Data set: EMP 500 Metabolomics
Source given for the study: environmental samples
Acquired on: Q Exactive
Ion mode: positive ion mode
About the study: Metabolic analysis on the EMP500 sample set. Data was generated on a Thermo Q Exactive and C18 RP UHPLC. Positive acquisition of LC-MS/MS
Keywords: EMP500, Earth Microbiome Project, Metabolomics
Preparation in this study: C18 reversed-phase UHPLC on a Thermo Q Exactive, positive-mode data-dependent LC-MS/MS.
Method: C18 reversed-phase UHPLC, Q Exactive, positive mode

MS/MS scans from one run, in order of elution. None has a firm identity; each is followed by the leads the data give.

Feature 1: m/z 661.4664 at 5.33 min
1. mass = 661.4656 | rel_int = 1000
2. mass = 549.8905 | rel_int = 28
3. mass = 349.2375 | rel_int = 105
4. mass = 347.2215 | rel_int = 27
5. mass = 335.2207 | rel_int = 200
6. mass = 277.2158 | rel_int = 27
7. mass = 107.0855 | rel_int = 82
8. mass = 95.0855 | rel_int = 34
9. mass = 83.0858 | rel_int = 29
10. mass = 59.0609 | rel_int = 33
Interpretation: Fragments with one fitting formula: 107.0855 C8H11+, 95.0855 C7H11+, 83.0858 C6H11+, 59.0609 C2H7N2+. Formula: undetermined. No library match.

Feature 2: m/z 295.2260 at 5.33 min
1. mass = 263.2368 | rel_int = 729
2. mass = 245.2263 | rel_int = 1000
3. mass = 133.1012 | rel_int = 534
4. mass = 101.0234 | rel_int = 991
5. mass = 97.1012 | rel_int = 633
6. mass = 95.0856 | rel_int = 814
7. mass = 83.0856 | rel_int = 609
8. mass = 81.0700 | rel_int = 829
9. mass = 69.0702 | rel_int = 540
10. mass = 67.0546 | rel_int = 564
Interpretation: Fragment formulas: 101.0234 C4H5O3+, 97.1012 C7H13+, 95.0856 C7H11+, 83.0856 C6H11+, 81.0700 C6H9+, 67.0546 C5H7+. Ion formula C18H31O3+; adduct and structure open. Estimated probability 1.00.

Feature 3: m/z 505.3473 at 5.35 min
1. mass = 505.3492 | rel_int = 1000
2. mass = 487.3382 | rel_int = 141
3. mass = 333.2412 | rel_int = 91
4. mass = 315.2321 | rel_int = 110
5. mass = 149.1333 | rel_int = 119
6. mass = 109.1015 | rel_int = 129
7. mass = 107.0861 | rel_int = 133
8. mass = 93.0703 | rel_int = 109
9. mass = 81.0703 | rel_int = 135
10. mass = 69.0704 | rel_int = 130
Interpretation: Precursor loses H2O to 487.3382. Fragments with one fitting formula: 149.1333 C11H17+, 109.1015 C8H13+, 107.0861 C8H11+, 93.0703 C7H9+, 81.0703 C6H9+, 69.0704 C5H9+. Formula: undetermined. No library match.

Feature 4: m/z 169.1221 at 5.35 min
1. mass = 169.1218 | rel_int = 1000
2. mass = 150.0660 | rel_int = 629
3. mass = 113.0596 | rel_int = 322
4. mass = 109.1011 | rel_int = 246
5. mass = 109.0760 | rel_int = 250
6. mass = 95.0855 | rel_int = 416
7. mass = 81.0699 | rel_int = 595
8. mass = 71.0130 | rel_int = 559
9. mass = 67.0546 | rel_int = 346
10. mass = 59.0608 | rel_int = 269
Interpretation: Precursor loses C4H8 to 113.0596, C2H4O2 to 109.1011. Assigned ions: 95.0855 C7H11+, 81.0699 C6H9+, 71.0130 C3H3O2+. Ion formula C10H17O2+; adduct and structure open. Estimated probability 1.00.

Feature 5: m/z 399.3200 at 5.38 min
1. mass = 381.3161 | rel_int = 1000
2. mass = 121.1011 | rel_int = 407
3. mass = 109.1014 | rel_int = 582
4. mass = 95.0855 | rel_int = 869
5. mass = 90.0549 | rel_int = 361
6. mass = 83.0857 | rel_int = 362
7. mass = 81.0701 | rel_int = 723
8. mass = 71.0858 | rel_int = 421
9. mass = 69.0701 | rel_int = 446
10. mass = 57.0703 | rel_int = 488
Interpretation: Fragments with one fitting formula: 109.1014 C8H13+, 95.0855 C7H11+, 90.0549 C3H8NO2+, 83.0857 C6H11+, 81.0701 C6H9+, 71.0858 C5H11+, 69.0701 C5H9+, 57.0703 C4H9+. Formula: undetermined. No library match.

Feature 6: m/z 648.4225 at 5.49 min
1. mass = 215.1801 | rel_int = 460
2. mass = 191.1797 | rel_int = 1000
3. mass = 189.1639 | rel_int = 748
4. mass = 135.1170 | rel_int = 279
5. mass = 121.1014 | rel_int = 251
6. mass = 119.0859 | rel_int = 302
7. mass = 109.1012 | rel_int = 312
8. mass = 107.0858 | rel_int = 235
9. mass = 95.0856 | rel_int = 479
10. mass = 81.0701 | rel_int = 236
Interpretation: Candidate ion formulas, none certain: C33H63NO9P+ (97% of fragment height); C35H58N3O8+ (100% of fragment height). Top candidate: [M+H]+ of C33H62NO9P. Under C33H63NO9P+: fragments: 215.1801 C16H23+, 191.1797 C14H23+, 189.1639 C14H21+, 119.0859 C9H11+, 109.1012 C8H13+, 95.0856 C7H11+. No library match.

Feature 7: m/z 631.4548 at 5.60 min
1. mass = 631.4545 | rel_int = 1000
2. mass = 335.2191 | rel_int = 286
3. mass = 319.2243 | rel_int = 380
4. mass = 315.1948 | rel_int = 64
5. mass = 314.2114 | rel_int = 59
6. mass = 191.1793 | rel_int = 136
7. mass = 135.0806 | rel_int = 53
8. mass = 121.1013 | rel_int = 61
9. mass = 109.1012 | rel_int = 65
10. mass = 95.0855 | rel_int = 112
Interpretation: Ion C36H64NaO7+, likely [M+Na]+ of C36H64O7; structure open. Estimated probability 0.89.

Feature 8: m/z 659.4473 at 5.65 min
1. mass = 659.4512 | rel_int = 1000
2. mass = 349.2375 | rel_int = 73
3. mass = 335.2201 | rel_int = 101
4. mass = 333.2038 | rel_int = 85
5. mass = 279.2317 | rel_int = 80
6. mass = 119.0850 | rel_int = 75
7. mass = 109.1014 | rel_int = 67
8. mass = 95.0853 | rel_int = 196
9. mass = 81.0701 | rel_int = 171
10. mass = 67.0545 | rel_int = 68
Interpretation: Fragments with one fitting formula: 119.0850 C9H11+, 109.1014 C8H13+, 95.0853 C7H11+, 81.0701 C6H9+, 67.0545 C5H7+. Formula: undetermined. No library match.

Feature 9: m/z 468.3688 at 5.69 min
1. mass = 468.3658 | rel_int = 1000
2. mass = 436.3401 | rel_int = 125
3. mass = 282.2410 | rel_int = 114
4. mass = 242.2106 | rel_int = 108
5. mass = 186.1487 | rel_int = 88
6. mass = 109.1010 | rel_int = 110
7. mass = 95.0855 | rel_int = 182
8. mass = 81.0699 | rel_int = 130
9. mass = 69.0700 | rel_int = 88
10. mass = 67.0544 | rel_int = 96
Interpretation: Fragment formulas: 95.0855 C7H11+, 81.0699 C6H9+. Ion formula probably C27H50NO5+. Estimated probability 0.77.

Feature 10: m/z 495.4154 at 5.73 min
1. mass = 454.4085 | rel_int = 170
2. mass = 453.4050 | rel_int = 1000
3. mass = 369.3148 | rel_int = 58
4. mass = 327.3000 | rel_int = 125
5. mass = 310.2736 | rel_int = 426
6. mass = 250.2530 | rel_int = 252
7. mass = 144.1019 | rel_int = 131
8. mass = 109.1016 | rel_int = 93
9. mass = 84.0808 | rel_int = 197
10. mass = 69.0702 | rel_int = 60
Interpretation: Precursor loses C2H2O to 453.4050. Assigned ions: 453.4050 C27H53N2O3+, 310.2736 C19H36NO2+. Ion formula probably C29H55N2O4+. Estimated probability 0.66.

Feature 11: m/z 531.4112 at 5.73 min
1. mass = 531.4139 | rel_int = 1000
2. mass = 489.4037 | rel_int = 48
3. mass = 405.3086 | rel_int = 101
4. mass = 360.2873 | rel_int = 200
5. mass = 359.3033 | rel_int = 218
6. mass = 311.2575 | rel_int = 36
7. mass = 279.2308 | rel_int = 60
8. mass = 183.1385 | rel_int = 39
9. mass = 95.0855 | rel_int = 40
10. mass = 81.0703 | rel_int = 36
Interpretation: Ion formula probably C30H56N2NaO4+. Another ion of the same compound would help confirm this. Estimated probability 0.69.

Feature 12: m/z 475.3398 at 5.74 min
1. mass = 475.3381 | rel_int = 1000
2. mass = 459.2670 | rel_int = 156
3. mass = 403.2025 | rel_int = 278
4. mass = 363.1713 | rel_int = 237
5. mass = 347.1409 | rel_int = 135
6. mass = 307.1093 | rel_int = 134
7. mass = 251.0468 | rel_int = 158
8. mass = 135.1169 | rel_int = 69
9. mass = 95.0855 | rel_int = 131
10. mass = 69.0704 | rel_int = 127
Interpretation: Fragments with one fitting formula: 135.1169 C10H15+, 95.0855 C7H11+, 69.0704 C5H9+. Formula: undetermined. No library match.

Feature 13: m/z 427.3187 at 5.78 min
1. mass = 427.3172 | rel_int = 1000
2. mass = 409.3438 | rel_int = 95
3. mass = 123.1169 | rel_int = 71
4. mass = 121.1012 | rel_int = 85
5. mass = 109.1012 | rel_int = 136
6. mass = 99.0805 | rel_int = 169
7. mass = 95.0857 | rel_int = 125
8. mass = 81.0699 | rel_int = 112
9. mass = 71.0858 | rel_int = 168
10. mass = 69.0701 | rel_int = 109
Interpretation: Fragments with one fitting formula: 123.1169 C9H15+, 109.1012 C8H13+, 99.0805 C6H11O+, 95.0857 C7H11+, 81.0699 C6H9+, 71.0858 C5H11+, 69.0701 C5H9+. Candidate ion formulas, none certain: C28H43O3+ (94% of fragment height). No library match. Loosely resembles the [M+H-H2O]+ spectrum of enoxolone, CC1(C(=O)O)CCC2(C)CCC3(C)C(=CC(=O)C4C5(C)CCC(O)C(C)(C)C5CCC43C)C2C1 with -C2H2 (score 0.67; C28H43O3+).

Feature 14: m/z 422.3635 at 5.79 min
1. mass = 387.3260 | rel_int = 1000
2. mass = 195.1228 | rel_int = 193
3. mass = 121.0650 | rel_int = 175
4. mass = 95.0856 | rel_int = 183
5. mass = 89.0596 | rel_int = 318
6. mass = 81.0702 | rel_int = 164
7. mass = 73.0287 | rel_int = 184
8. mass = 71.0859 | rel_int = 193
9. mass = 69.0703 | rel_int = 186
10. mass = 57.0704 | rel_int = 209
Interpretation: Precursor loses H2O + NH3 to 387.3260. Main product ions: 387.3260 C26H43O2+, 71.0859 C5H11+, 57.0704 C4H9+. Ion formula probably C26H48NO3+. Estimated probability 0.63.

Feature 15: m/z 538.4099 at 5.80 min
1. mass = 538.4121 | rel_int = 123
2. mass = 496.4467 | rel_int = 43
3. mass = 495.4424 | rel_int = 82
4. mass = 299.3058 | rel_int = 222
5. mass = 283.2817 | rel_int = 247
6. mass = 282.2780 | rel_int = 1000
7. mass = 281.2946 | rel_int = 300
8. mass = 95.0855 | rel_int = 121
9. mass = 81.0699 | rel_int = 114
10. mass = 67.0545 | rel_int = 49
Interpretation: Fragments with one fitting formula: 95.0855 C7H11+, 81.0699 C6H9+. Formula: undetermined. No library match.

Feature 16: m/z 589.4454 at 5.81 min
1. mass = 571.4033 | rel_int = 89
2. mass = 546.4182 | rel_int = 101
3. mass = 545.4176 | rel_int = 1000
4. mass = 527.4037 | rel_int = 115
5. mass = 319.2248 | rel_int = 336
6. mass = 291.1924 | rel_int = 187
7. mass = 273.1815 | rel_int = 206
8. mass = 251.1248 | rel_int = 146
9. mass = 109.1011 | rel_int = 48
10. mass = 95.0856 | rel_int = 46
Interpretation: Ion formula probably C36H61O6+. Another ion of the same compound would help confirm this.

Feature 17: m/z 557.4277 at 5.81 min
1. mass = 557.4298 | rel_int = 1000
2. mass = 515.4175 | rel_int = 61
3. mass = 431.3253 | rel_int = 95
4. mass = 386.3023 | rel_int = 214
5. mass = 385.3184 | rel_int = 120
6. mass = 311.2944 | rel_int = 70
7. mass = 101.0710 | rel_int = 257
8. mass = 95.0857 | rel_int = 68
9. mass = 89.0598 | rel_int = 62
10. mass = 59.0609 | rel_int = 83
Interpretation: Precursor loses C2H2O to 515.4175. Fragments with one fitting formula: 101.0710 C4H9N2O+, 95.0857 C7H11+, 89.0598 C4H9O2+, 59.0609 C2H7N2+. Often a marker: 89.0598 (polyethylene glycol unit); isomers are possible. Formula: undetermined. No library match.

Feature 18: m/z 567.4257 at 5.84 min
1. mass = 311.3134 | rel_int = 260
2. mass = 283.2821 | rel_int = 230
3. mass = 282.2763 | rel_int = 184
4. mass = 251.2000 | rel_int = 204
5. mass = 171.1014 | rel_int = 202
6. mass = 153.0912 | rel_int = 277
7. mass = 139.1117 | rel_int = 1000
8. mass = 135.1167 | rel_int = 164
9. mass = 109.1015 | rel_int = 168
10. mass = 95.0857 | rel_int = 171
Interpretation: Candidate ion formulas, none certain: C33H59O7+ (79% of fragment height). Top candidate: [M+H]+ of C33H58O7. Under C33H59O7+: peaks explained: 153.0912 C9H13O2+, 139.1117 C9H15O+. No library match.

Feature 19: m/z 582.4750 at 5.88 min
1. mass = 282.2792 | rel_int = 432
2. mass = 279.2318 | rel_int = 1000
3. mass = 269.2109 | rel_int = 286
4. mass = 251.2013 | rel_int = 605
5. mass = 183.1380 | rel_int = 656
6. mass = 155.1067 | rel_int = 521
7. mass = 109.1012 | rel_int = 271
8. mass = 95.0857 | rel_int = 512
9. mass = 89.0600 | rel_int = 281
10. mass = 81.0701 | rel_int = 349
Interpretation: Ion formula probably C34H64NO6+. Another ion of the same compound would help confirm this. Estimated probability 0.52.

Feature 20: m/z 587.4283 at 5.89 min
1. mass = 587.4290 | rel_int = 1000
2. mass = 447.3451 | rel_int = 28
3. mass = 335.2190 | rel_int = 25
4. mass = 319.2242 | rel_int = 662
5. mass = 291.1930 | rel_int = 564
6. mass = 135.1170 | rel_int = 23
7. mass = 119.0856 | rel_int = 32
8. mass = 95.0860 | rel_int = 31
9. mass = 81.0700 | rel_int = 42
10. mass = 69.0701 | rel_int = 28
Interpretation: Main product ions: 319.2242 C18H32NaO3+, 291.1930 C16H28NaO3+, 119.0856 C9H11+, 81.0700 C6H9+. Ion C34H60NaO6+, likely [M+Na]+ of C34H60O6; structure open. Estimated probability 0.71.

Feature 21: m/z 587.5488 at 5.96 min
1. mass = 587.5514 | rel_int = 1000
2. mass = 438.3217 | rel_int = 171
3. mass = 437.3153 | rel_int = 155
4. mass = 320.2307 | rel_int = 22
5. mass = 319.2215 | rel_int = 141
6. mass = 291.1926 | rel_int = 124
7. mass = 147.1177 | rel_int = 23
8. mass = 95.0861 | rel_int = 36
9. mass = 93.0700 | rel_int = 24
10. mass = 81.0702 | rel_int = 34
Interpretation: Ion formula probably C36H72N2NaO2+. Another ion of the same compound would help confirm this.

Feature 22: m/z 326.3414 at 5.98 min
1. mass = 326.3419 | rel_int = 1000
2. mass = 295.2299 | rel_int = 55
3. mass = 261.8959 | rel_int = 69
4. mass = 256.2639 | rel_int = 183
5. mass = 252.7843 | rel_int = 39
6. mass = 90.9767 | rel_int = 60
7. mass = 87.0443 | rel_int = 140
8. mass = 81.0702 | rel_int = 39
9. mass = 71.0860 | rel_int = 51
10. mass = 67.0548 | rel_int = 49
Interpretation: Main product ions: 256.2639 C16H34NO+, 81.0702 C6H9+, 71.0860 C5H11+, 67.0548 C5H7+. Ion formula C21H44NO+; adduct and structure open.

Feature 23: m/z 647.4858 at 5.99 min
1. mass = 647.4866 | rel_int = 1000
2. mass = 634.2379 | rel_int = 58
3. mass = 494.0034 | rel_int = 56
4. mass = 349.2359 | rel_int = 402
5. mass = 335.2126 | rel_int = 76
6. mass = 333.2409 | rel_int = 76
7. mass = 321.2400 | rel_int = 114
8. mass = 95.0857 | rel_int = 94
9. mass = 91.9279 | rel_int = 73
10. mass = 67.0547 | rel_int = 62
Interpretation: Fragments with one fitting formula: 95.0857 C7H11+, 67.0547 C5H7+. Formula: undetermined. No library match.

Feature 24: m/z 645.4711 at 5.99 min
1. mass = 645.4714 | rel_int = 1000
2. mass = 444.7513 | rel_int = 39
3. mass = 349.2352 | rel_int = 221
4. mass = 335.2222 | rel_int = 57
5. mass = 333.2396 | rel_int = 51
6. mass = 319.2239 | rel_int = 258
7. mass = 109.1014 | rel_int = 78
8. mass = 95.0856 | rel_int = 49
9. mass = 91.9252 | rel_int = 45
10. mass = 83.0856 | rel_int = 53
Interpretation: Fragments with one fitting formula: 109.1014 C8H13+, 95.0856 C7H11+, 83.0856 C6H11+. Candidate ion formulas, none certain: C37H66NaO7+ (70% of fragment height). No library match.

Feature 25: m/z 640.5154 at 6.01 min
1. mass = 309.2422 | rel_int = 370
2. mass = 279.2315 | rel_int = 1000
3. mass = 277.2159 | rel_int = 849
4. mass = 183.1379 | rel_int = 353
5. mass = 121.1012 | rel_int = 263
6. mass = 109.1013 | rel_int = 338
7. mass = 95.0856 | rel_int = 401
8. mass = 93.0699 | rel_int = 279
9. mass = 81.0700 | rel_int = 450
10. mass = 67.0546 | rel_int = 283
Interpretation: Candidate ion formulas, none certain: C37H70NO7+ (100% of fragment height). Under C37H70NO7+: fragments: 279.2315 C18H31O2+, 277.2159 C18H29O2+, 95.0856 C7H11+, 81.0700 C6H9+. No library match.

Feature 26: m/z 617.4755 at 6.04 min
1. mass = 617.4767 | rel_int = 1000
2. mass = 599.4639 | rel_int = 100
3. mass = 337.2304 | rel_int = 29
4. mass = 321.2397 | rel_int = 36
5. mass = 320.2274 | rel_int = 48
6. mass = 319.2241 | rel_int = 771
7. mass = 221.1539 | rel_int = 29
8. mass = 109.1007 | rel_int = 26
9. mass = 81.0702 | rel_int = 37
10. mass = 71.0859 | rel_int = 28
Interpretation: Precursor loses H2O to 599.4639. Ion formula probably C36H66NaO6+. This scan alone may not settle the call. Estimated probability 0.69.

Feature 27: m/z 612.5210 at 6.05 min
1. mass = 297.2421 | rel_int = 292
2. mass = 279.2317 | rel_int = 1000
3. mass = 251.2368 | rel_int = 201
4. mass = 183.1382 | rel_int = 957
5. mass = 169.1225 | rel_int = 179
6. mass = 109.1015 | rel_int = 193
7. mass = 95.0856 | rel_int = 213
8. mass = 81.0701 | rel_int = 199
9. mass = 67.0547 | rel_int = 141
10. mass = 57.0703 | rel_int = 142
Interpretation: Peaks explained: 297.2421 C18H33O3+, 279.2317 C18H31O2+, 251.2368 C17H31O+, 183.1382 C11H19O2+, 95.0856 C7H11+, 81.0701 C6H9+. Ion formula probably C36H70NO6+. Estimated probability 0.56.

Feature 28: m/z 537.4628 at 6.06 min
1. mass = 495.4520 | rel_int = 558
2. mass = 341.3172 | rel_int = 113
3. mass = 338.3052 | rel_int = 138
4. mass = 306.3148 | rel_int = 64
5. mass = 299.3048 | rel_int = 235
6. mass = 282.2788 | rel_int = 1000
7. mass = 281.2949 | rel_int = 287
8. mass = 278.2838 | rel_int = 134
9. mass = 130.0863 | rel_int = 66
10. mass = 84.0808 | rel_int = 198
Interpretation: Precursor loses C2H2O to 495.4520. Fragment formulas: 495.4520 C30H59N2O3+, 282.2788 C18H36NO+, 281.2949 C18H37N2+. Ion formula probably C32H61N2O4+. Estimated probability 0.65.

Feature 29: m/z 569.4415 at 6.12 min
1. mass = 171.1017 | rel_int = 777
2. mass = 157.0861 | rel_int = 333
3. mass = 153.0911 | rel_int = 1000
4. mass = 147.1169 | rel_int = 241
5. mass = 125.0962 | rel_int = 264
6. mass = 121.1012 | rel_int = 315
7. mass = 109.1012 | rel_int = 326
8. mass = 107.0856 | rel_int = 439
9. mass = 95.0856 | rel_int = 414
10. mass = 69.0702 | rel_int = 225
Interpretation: Fragments: 171.1017 C9H15O3+, 157.0861 C8H13O3+, 153.0911 C9H13O2+, 109.1012 C8H13+, 107.0856 C8H11+, 95.0856 C7H11+. Ion C33H61O7+, likely [M+H]+ of C33H60O7; structure open. Estimated probability 0.75.
Candidates for C33H60O7 [M+H]+, with the chance of each: CCCC(C)C=C(C)C(O)C(C)C=CCCC(O)C(C)C(O)C(C)C(O)C(C)C1OC(C(C)C(=O)O)CCC1C 0.27; CCCCC=C(C)C(O)C(C)C=C(C)CCC(O)C(C)C(O)C(C)C(O)C(C)C1OC(C(C)C(=O)O)CCC1C 0.19; CCCC(O)C=C(C)C(C)C(C)C=CCCC(O)C(C)C(O)C(C)C(O)C(C)C1OC(C(C)C(=O)O)CCC1C 0.04; other 0.50

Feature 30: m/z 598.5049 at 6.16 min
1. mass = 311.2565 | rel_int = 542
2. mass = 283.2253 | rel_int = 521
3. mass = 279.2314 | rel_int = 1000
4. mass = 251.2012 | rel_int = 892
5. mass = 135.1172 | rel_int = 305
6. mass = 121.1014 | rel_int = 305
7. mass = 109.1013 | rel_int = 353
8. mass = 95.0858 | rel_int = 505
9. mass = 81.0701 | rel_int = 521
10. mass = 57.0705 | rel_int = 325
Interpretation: Peaks explained: 279.2314 C18H31O2+, 251.2012 C16H27O2+, 109.1013 C8H13+, 95.0858 C7H11+, 81.0701 C6H9+, 57.0705 C4H9+. Ion formula probably C35H68NO6+. Estimated probability 0.58.
Candidates for C35H64O6 [M+NH4]+, with the chance of each: 4-deoxyannoreticuin, CCCCCCCCCCCCC(O)C1CCC(C(O)CCCCCC(O)CCCCCCC2=CC(C)OC2=O)O1 0.14; Corossoline, CCCCCCCCCCCCC(O)C1CCC(C(O)CCCCC(O)CCCCCCCC2=CC(C)OC2=O)O1 0.08; Giganin, CCCCCCCCCCCCCCC(O)C(O)CCC=CCCC(O)CCCCCC(O)CC1=CC(C)OC1=O 0.05; Longifolicin, CCCCCCCCCCCCCCC(O)C1CCC(C(O)CCC(O)CCCCCCCC2=CC(C)OC2=O)O1 0.03; Murisolin, CCCCCCCCCCCCC(O)C1CCC(C(O)CCCCCCCCCCC(O)CC2=CC(C)OC2=O)O1 0.03; other 0.67
